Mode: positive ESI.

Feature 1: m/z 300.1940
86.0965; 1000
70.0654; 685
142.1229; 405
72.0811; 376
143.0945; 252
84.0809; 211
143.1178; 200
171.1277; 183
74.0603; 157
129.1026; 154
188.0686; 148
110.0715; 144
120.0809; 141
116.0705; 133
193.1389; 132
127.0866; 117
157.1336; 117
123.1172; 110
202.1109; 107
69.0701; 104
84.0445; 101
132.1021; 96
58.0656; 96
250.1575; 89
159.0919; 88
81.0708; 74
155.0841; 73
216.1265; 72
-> Ion formula probably C14H26N3O4+. The call may need more than this one scan. Estimated probability 0.72. RT = 2.1 min.
Assigned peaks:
  58.0656 C3H8N+
  69.0701 C5H9+
  70.0654 C4H8N+
  72.0811 C4H10N+
  74.0603 C3H8NO+
  81.0708 C6H9+
  84.0445 C4H6NO+
  84.0809 C5H10N+
  86.0965 C5H12N+
  110.0715 C5H8N3+
  116.0705 C5H10NO2+
  120.0809 C8H10N+
  123.1172 C9H15+
  127.0866 C6H11N2O+
  129.1026 C6H13N2O+
  132.1021 C6H14NO2+
  142.1229 C8H16NO+
  143.1178 C7H15N2O+
  157.1336 C8H17N2O+
  159.0919 C10H11N2+
  202.1109 C12H14N2O+•

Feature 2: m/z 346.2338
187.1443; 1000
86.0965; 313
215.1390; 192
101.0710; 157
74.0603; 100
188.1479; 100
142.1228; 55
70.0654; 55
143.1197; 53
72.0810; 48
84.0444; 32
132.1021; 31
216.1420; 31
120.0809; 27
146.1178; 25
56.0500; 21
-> [M+H]+ of C16H31N3O5; a weak lead is Thr-Leu-Ile, CCC(C)C(NC(=O)C(CC(C)C)NC(=O)C(N)C(C)O)C(=O)O or something close to it. Class: Polypeptides. Estimated probability 0.52. RT = 2.1 min.
Ranked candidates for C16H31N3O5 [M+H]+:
  Thr-Ile-Ile, CCC(C)C(NC(=O)C(NC(=O)C(N)C(C)O)C(C)CC)C(=O)O, p=13%
  Thr-Ile-Leu, CCC(C)C(NC(=O)C(N)C(C)O)C(=O)NC(CC(C)C)C(=O)O, p=7%
  Thr-Leu-Ile, CCC(C)C(NC(=O)C(CC(C)C)NC(=O)C(N)C(C)O)C(=O)O, p=5%
  none of these, p=75%
Assigned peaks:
  70.0654 C4H8N+
  72.0810 C4H10N+
  74.0603 C3H8NO+
  86.0965 C5H12N+
  101.0710 C4H9N2O+
  142.1228 C8H16NO+
  187.1443 C9H19N2O2+
  215.1390 C10H19N2O3+

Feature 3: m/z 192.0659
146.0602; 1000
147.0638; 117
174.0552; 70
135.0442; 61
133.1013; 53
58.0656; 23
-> [M+H]+ of C10H9NO3, probably (2-oxo-2,3-dihydro-1H-indol-3-yl)acetic acid, O=C(O)CC1C(O)=Nc2ccccc21. Class: Indoles and derivatives. Estimated probability 0.77. RT = 2.1 min.
Ranked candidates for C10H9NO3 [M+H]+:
  (2-oxo-2,3-dihydro-1H-indol-3-yl)acetic acid, O=C(O)CC1C(O)=Nc2ccccc21, p=77%
  4-hydroxy-1,2-dihydroquinoline-2-carboxylic acid, O=C(O)C1C=C(O)c2ccccc2N1, p=3%
  none of these, p=20%
Assigned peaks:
  135.0442 C8H7O2+
  146.0602 C9H8NO+
  174.0552 C10H8NO2+

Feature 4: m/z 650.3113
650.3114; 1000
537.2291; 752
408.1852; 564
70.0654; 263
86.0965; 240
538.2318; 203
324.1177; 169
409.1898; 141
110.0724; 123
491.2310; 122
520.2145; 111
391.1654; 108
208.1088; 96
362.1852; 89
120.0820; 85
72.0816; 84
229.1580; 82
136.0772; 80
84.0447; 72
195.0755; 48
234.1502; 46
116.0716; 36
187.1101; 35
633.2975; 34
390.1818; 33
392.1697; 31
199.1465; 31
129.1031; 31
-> C27H45N7NaO10+; most likely C27H45N7O10 as [M+Na]+. No structure assigned. Class: Carboxylic acids and derivatives. This ion alone may not settle the call. Estimated probability 0.84. RT = 2.2 min.
Assigned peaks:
  70.0654 C4H8N+
  72.0816 C4H10N+
  84.0447 C4H6NO+
  86.0965 C5H12N+
  116.0716 C5H10NO2+
  129.1031 C6H13N2O+
  187.1101 C11H16NaO+
  195.0755 C9H11N2O3+
  234.1502 C14H20NO2+
  362.1852 C20H25N3NaO2+
  390.1818 C11H28N5O10+
  650.3114 C27H45N7NaO10+ (precursor)

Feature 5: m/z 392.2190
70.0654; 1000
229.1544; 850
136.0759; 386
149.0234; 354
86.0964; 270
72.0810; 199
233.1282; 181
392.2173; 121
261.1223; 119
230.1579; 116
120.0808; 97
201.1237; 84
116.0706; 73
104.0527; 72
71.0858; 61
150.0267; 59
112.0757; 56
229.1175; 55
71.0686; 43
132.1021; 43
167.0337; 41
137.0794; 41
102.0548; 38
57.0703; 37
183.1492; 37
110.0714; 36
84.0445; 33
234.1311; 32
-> [M+H]+ of C20H29N3O5; a weak lead is Tyr-Pro-Ile, CCC(C)C(NC(=O)C1CCCN1C(=O)C(N)Cc1ccc(O)cc1)C(=O)O or something close to it. Estimated probability 0.50. RT = 2.2 min.
Assigned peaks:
  70.0654 C4H8N+
  71.0858 C5H11+
  72.0810 C4H10N+
  86.0964 C5H12N+
  112.0757 C6H10NO+
  116.0706 C5H10NO2+
  120.0808 C8H10N+
  132.1021 C6H14NO2+
  136.0759 C8H10NO+
  149.0234 C8H5O3+
  167.0337 C8H7O4+
  201.1237 C9H17N2O3+
  229.1175 C10H17N2O4+
  229.1544 C11H21N2O3+
  233.1282 C13H17N2O2+
  261.1223 C14H17N2O3+
  392.2173 C20H30N3O5+ (precursor)

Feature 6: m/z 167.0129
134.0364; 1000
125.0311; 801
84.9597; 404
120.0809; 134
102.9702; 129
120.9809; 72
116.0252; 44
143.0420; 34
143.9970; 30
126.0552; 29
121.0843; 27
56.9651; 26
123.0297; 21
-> Reads as calcium adduct ion (CaC5H7N2O2+). A better scan would help confirm this. Estimated probability 0.84. RT = 2.2 min

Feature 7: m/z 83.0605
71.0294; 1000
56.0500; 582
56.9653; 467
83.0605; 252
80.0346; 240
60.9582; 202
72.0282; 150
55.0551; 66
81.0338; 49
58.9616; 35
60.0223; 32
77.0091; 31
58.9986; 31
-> Ion formula C4H7N2+; adduct and structure open. A better scan would help confirm this. Much of the strong signal is not assigned to this ion. RT = 2.2 min

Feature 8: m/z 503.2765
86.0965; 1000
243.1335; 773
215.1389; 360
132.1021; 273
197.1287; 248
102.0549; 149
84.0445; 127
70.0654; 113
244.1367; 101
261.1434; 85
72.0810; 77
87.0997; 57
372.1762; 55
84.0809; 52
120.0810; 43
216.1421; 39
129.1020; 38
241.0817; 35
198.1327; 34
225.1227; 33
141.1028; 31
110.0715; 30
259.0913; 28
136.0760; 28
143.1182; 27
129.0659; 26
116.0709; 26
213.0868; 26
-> Fragments with one fitting formula: 102.0549 C4H8NO2+, 86.0965 C5H12N+, 84.0809 C5H10N+, 84.0445 C4H6NO+, 72.0810 C4H10N+, 70.0654 C4H8N+. No confident formula. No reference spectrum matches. RT = 2.2 min

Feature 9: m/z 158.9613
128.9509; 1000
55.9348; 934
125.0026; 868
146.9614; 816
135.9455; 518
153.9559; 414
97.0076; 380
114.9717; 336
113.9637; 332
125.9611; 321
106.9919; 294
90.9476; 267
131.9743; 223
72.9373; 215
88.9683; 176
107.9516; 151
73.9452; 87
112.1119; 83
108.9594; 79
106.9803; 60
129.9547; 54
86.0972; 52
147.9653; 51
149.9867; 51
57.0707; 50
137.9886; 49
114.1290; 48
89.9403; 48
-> Reads as inorganic or metal-containing ion. Estimated probability 0.80. RT = 2.2 min

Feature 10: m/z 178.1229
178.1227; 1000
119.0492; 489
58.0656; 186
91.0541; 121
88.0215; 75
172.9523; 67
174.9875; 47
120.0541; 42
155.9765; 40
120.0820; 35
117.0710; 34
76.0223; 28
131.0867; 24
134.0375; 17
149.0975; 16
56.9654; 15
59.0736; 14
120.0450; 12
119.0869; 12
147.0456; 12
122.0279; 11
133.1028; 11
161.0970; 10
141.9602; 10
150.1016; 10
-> C11H16NO+; most likely C11H15NO as [M+H]+. No structure assigned. A better scan would help confirm this. Estimated probability 0.91. RT = 2.2 min.
Assigned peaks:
  58.0656 C3H8N+
  91.0541 C7H7+
  117.0710 C9H9+
  119.0492 C8H7O+
  178.1227 C11H16NO+ (precursor)

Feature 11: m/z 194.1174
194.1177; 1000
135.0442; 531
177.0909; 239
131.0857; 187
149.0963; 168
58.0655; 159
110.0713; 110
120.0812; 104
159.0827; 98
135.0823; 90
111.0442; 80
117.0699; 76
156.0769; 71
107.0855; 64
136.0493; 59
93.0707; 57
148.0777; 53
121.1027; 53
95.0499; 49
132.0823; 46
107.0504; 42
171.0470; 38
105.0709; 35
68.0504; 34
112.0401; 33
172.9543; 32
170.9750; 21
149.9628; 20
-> C11H16NO2+; most likely C11H15NO2 as [M+H]+. No structure assigned. Estimated probability 0.82. RT = 2.2 min.
Assigned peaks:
  58.0655 C3H8N+
  68.0504 C4H6N+
  93.0707 C7H9+
  95.0499 C6H7O+
  105.0709 C8H9+
  107.0855 C8H11+
  111.0442 C6H7O2+
  112.0401 C5H6NO2+
  117.0699 C9H9+
  120.0812 C8H10N+
  131.0857 C10H11+
  135.0442 C8H7O2+
  149.0963 C10H13O+
  177.0909 C11H13O2+
  194.1177 C11H16NO2+ (precursor)

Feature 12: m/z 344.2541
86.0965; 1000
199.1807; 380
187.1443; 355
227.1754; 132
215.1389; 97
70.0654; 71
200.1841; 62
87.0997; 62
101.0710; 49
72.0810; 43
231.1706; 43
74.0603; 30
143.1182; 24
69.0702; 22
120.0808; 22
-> [M+H]+ of C17H33N3O4; a weak lead is Leu-Ile-Val, CCC(C)C(NC(=O)C(N)CC(C)C)C(=O)NC(C(=O)O)C(C)C or something close to it. Estimated probability 0.52. RT = 2.2 min.
Ranked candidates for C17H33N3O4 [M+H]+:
  Leu-Leu-Val, CC(C)CC(N)C(=O)NC(CC(C)C)C(=O)NC(C(=O)O)C(C)C, p=5%
  Ile-Leu-Val, CCC(C)C(N)C(=O)NC(CC(C)C)C(=O)NC(C(=O)O)C(C)C, p=3%
  Leu-Ile-Val, CCC(C)C(NC(=O)C(N)CC(C)C)C(=O)NC(C(=O)O)C(C)C, p=3%
  none of these, p=89%
Assigned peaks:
  70.0654 C4H8N+
  72.0810 C4H10N+
  86.0965 C5H12N+
  101.0710 C4H9N2O+
  187.1443 C9H19N2O2+
  199.1807 C11H23N2O+
  215.1389 C10H19N2O3+
  227.1754 C12H23N2O2+
  231.1706 C11H23N2O3+

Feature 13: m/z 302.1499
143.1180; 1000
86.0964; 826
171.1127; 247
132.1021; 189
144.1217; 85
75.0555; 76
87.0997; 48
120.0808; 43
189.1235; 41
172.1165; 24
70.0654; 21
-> [M+H]+ of C16H19N3O3; a weak lead is trp-pro, NC(Cc1c[nH]c2ccccc12)C(=O)N1CCCC1C(=O)O or something close to it. Estimated probability 0.53. RT = 2.2 min.
Ranked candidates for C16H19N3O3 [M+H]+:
  trp-pro, NC(Cc1c[nH]c2ccccc12)C(=O)N1CCCC1C(=O)O, p=53%
  none of these, p=47%
Assigned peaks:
  75.0555 C2H7N2O+
  86.0964 C5H12N+
  120.0808 C8H10N+
  132.1021 C6H14NO2+
  143.1180 C7H15N2O+
  171.1127 C8H15N2O2+

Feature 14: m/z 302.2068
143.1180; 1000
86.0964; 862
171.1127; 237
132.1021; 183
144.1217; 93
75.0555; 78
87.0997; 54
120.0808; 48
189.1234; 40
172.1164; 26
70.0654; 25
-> [M+H]+ of C14H27N3O4; a weak lead is Gly-Leu-Ile, CCC(C)C(NC(=O)C(CC(C)C)NC(=O)CN)C(=O)O or something close to it. Estimated probability 0.50. RT = 2.3 min.
Ranked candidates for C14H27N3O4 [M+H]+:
  Gly-Ile-Ile, CCC(C)C(NC(=O)C(NC(=O)CN)C(C)CC)C(=O)O, p=17%
  Gly-Leu-Ile, CCC(C)C(NC(=O)C(CC(C)C)NC(=O)CN)C(=O)O, p=5%
  Gly-Ile-Leu, CCC(C)C(NC(=O)CN)C(=O)NC(CC(C)C)C(=O)O, p=4%
  none of these, p=74%
Assigned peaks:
  75.0555 C2H7N2O+
  86.0964 C5H12N+
  120.0808 C8H10N+
  132.1021 C6H14NO2+
  143.1180 C7H15N2O+
  171.1127 C8H15N2O2+
  189.1234 C8H17N2O3+

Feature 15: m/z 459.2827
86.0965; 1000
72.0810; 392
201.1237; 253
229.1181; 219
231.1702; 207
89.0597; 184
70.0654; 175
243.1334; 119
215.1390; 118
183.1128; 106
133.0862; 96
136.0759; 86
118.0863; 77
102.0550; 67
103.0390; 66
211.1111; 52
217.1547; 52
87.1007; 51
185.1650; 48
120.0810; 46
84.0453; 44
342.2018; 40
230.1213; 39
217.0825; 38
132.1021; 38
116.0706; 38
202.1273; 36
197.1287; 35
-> Ion formula probably C21H39N4O7+. Estimated probability 0.70. RT = 2.3 min.
Assigned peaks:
  70.0654 C4H8N+
  72.0810 C4H10N+
  84.0453 C4H6NO+
  86.0965 C5H12N+
  89.0597 C4H9O2+
  102.0550 C4H8NO2+
  103.0390 C4H7O3+
  118.0863 C5H12NO2+
  120.0810 C8H10N+
  133.0862 C6H13O3+
  136.0759 C8H10NO+
  183.1128 C9H15N2O2+
  185.1650 C10H21N2O+
  201.1237 C9H17N2O3+
  211.1111 C15H15O+
  215.1390 C10H19N2O3+
  217.1547 C10H21N2O3+
  229.1181 C10H17N2O4+
  231.1702 C11H23N2O3+
  243.1334 C11H19N2O4+

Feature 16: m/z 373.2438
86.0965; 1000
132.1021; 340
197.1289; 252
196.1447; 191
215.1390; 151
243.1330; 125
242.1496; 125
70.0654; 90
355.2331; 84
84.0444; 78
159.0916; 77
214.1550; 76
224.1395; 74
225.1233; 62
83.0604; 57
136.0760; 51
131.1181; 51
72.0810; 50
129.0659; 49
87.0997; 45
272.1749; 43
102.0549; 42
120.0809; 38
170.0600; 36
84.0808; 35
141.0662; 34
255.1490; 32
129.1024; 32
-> [M+H]+ of C17H32N4O5; a weak lead is Gln-Leu-Ile, CCC(C)C(NC(=O)C(CC(C)C)NC(=O)C(N)CCC(N)=O)C(=O)O or something close to it. Class: Carboxylic acids and derivatives. Estimated probability 0.51. RT = 2.3 min.
Assigned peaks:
  70.0654 C4H8N+
  72.0810 C4H10N+
  83.0604 C4H7N2+
  84.0444 C4H6NO+
  86.0965 C5H12N+
  102.0549 C4H8NO2+
  129.0659 C5H9N2O2+
  131.1181 C6H15N2O+
  132.1021 C6H14NO2+
  136.0760 C8H10NO+
  159.0916 C10H11N2+
  196.1447 C10H18N3O+
  197.1289 C10H17N2O2+
  214.1550 C10H20N3O2+
  215.1390 C10H19N2O3+
  224.1395 C11H18N3O2+
  225.1233 C11H17N2O3+
  242.1496 C11H20N3O3+
  243.1330 C11H19N2O4+
  272.1749 C16H22N3O+
  355.2331 C17H31N4O4+

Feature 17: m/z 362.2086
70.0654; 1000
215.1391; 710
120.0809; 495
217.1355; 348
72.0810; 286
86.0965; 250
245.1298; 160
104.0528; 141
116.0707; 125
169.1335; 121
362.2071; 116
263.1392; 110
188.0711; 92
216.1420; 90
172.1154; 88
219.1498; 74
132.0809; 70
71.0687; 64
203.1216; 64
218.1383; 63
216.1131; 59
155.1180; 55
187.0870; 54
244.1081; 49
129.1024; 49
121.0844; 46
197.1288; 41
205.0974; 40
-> C19H28N3O4+; most likely C19H27N3O4 as [M+H]+. No structure assigned. Estimated probability 0.81. RT = 2.3 min.
Ranked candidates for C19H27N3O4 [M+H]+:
  Pro-Phe-Val, CC(C)C(NC(=O)C(Cc1ccccc1)NC(=O)C1CCCN1)C(=O)O, p=9%
  Phe-Pro-Val, CC(C)C(NC(=O)C1CCCN1C(=O)C(N)Cc1ccccc1)C(=O)O, p=3%
  none of these, p=88%
Assigned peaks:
  70.0654 C4H8N+
  72.0810 C4H10N+
  86.0965 C5H12N+
  116.0707 C5H10NO2+
  120.0809 C8H10N+
  129.1024 C6H13N2O+
  132.0809 C9H10N+
  155.1180 C8H15N2O+
  169.1335 C9H17N2O+
  187.0870 C11H11N2O+
  188.0711 C11H10NO2+
  197.1288 C10H17N2O2+
  215.1391 C10H19N2O3+
  216.1131 C12H14N3O+
  219.1498 C13H19N2O+
  244.1081 C13H14N3O2+
  245.1298 C14H17N2O2+
  263.1392 C14H19N2O3+
  362.2071 C19H28N3O4+ (precursor)

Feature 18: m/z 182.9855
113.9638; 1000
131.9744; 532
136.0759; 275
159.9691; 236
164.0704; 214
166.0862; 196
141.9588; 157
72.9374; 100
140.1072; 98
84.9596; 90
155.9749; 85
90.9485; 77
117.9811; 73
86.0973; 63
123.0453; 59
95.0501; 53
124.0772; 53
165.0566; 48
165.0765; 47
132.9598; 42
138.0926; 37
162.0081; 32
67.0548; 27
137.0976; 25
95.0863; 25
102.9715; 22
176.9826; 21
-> Reads as iron adduct ion (FeC5H7N2O2+). Estimated probability 0.95. RT = 2.3 min

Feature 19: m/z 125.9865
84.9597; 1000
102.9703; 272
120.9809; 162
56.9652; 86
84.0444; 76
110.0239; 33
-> Reads as calcium adduct ion (CaC3H4NO2+). Estimated probability 0.65. RT = 2.3 min

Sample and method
Source: Mus musculus
Mass spectrometer: Q-Exactive
Preparation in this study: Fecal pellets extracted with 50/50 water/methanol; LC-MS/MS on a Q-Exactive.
Sample metadata: setting: In chamber; time: collection 3; material: feces; dose: 8 weeks; medium: high-fat diet; treatment: intermittent hypoxia (IHH); cage: 2; latitude and longitude as deposited: 32.84 N, 117.26 W; extract: 50/50 water/methanol; genotype: LDLR knockout
Dataset: Mouse Fecal Metabolites
Accession: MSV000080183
